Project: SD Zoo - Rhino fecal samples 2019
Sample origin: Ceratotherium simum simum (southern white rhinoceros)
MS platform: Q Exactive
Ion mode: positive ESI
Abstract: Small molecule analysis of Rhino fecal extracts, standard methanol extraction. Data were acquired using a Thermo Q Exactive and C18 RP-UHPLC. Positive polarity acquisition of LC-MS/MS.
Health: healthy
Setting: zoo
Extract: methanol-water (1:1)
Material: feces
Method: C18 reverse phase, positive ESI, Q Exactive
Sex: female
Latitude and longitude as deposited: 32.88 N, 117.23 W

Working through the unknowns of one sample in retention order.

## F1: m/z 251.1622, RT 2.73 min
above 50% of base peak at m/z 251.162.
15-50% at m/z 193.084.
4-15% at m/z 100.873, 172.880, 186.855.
Ion formula probably C13H24NaO3+. Estimated probability 0.56.
Chance of each structure for C13H24O3 [M+Na]+: menthyl lactate, CC1CCC(C(C)C)C(OC(=O)C(C)O)C1, p=0.34 | not listed, p=0.66

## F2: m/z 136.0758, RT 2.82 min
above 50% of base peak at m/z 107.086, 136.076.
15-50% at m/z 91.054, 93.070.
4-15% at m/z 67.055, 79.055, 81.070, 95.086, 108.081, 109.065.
Mass differences fit HCN to 109.065, CO to 108.081, HNCO to 93.070, CH3NO to 91.054. The ion is C8H10NO+. Estimated probability 1.00.

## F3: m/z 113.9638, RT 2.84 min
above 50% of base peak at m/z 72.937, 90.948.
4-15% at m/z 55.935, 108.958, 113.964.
Reads as iron adduct ion (FeC2H4NO+). Estimated probability 0.97.

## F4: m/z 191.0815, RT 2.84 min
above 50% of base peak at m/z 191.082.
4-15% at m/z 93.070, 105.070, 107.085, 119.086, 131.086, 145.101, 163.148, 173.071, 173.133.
Mass differences fit H2O to 173.071. The ion is C10H11N2O2+.

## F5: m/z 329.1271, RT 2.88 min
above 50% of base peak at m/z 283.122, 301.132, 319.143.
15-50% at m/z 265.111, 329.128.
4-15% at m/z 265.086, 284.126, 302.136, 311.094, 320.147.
Mass differences fit CO to 301.132, CH2O2 to 283.122, CH2O2 + H2O to 265.111. Formula: undetermined. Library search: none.

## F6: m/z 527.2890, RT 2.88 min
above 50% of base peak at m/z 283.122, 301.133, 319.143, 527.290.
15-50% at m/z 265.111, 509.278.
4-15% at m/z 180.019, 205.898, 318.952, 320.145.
Mass differences fit H2O to 509.278. Formula candidates: C25H43N4O6S+ (89% of fragment height). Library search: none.

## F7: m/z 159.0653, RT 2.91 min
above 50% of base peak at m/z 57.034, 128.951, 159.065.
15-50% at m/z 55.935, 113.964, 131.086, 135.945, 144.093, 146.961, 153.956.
Ion formula probably C7H11O4+. Possibly formed in the source.

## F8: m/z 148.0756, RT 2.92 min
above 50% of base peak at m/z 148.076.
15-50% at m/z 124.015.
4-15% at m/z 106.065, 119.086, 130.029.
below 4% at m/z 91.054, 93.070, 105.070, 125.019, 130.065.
Mass differences fit H2O to 130.065, C2H2O to 106.065, HNCO to 105.070. The ion is C9H10NO+.

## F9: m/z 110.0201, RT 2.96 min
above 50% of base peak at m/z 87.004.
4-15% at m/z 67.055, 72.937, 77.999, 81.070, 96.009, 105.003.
Formula: undetermined. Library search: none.

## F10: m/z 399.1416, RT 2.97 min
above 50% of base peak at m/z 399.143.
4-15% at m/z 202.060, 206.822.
Ion formula probably C20H24NaO7+. A better scan would help confirm this. Estimated probability 0.77.
Chance of each structure for C20H24O7 [M+Na]+: COc1cc(C(O)C(CO)Oc2ccc(C=CCO)cc2OC)ccc1O, p=0.08 | CC=Cc1cc(O)c(OC(C)C(O)c2cc(O)c(O)c(OC)c2)c(OC)c1 (in silico), p=0.03 | not listed, p=0.89

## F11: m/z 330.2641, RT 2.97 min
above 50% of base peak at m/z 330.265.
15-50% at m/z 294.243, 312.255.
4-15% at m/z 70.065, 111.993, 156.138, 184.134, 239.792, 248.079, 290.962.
Mass differences fit H2O to 312.255, 2 H2O to 294.243. Ion C18H36NO4+, likely [M+H]+ of C18H35NO4; structure open. Estimated probability 0.80.

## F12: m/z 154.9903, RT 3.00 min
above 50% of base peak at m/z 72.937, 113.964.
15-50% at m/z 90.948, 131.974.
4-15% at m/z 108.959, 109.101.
Reads as inorganic or metal-containing ion. Estimated probability 0.80.

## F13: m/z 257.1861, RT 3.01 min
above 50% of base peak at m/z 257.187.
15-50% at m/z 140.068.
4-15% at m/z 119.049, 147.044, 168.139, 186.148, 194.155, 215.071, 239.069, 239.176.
Mass differences fit H2O to 239.176. Ion formula probably C13H25N2O3+. A better scan would help confirm this.

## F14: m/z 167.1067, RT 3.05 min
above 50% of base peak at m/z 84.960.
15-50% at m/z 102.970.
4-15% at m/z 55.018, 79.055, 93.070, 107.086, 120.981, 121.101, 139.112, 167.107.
Mass differences fit CH2O2 to 121.101. The ion is C10H15O2+. Some main peaks are unassigned, so the spectrum may be mixed.

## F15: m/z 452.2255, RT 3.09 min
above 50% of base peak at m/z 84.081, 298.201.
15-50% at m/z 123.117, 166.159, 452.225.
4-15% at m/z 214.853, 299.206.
[M+Na]+ of C21H35NO8; best candidate, uncertain: COC(=O)CCC(=O)OCCN1C(C)(C)CC(OC(=O)CCC(=O)OC)CC1(C)C. Estimated probability 0.52.
Chance of each structure for C21H35NO8 [M+Na]+: COC(=O)CCC(=O)OCCN1C(C)(C)CC(OC(=O)CCC(=O)OC)CC1(C)C, p=0.52 | not listed, p=0.48
